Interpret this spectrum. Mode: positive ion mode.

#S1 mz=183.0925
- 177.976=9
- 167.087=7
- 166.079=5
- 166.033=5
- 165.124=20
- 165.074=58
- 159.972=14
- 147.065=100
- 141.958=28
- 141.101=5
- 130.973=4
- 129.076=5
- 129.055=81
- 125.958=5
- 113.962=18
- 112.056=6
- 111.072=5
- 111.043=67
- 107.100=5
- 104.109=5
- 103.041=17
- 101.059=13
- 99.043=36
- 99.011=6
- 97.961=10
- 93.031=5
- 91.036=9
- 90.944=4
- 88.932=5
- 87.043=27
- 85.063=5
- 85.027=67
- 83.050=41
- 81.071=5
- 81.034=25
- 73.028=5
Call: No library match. Formula: undetermined. Fragments with one fitting formula: 81.071 C6H9+. RT 22 s.

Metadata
Organism: Euphorbia globosa
Instrument: Maxis II q-TOF
Preparation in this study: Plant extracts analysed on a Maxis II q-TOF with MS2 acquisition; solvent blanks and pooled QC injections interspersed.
Data set: Various plant parts
Tags: Euphorbia, LC-MS
